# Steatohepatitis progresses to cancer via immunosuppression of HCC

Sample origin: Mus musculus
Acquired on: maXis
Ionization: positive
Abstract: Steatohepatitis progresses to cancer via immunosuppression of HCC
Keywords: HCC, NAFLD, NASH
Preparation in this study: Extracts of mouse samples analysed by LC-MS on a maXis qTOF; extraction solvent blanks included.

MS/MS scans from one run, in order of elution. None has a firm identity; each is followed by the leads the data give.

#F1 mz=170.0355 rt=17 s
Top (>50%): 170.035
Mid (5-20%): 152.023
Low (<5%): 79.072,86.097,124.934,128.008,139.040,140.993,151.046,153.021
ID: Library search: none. No formula scored well. Precursor loses H2O to 152.023.

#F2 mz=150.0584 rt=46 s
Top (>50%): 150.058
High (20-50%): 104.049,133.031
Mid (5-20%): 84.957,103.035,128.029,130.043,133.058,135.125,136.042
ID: C5H12NO2S+; most likely C5H11NO2S as [M+H]+. No structure assigned.

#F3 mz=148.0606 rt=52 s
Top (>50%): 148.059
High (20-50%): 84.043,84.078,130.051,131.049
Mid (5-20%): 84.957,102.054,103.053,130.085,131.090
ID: The ion is C5H10NO4+. This scan alone may not settle the call.

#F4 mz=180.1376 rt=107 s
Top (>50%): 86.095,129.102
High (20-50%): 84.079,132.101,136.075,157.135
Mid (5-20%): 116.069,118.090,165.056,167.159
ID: Ion formula probably C11H18NO+. This spectrum alone may not be enough to confirm it. Some main peaks are unassigned, so the spectrum may be mixed.

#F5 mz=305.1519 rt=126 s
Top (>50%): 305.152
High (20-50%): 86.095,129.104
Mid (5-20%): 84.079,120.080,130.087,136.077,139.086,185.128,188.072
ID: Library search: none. No formula scored well. By mass alone: 130.087 C6H12NO2+, 86.095 C5H12N+. Possible markers: 86.095 (leucine or isoleucine immonium).

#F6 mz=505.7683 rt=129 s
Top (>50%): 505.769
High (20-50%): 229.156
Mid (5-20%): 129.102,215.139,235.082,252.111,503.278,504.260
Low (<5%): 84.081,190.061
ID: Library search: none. No formula scored well. By mass alone: 84.081 C5H10N+. Possible markers: 84.081 (lysine or pipecolate immonium).

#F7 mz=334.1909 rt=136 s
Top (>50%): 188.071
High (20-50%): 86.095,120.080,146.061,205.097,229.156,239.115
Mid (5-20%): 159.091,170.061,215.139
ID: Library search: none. No formula scored well. By mass alone: 120.080 C8H10N+. Possible markers: 120.080 (phenylalanine immonium).

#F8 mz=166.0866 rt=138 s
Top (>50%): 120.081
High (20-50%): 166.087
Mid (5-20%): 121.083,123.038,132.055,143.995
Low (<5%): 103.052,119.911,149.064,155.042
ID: C9H12NO2+; most likely C9H11NO2 as [M+H]+. No structure assigned. This scan alone may not settle the call. Confidence 0.89.
Fragment ions: 120.081 = C8H10N+ (loss of CH2O2); 166.087 = precursor

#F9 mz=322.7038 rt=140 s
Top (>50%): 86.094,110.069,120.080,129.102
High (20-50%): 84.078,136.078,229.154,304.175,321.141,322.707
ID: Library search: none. No formula scored well.

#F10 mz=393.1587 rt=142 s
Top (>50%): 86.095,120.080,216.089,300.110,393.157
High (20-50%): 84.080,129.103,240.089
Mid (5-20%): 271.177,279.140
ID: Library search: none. No formula scored well. By mass alone: 84.080 C5H10N+. Possible markers: 84.080 (lysine or pipecolate immonium).

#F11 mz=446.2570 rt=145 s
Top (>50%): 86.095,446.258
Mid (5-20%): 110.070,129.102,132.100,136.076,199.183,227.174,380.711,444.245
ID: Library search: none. No formula scored well.

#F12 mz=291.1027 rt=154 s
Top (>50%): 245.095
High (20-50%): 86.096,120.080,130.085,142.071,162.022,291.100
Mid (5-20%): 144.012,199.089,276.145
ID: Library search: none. No formula scored well. Precursor loses CH2O2 to 245.095. By mass alone: 86.096 C5H12N+. Possible markers: 86.096 (leucine or isoleucine immonium).

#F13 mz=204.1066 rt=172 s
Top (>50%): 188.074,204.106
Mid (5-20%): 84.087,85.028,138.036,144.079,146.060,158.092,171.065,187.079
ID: Ion formula probably C9H18NO2S+. This scan alone may not settle the call. Confidence 0.65.
Fragment ions: 85.028 = C4H5O2+ (loss of C5H13NS); 187.079 = C9H15O2S+ (loss of NH3); 188.074 = C8H14NO2S+ (loss of CH4); 204.106 = precursor

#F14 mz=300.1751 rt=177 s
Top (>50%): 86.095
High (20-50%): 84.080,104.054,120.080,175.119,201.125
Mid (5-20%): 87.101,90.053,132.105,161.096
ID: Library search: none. Tentative formulas, best first: C14H26N3O2S+, score 0.15. By mass alone: 120.080 C8H10N+, 86.095 C5H12N+, 84.080 C5H10N+. Possible markers: 120.080 (phenylalanine immonium), 86.095 (leucine or isoleucine immonium), 84.080 (lysine or pipecolate immonium).

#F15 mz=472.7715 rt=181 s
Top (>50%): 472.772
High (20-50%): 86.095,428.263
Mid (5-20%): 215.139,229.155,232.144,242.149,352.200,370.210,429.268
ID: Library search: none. No formula scored well.
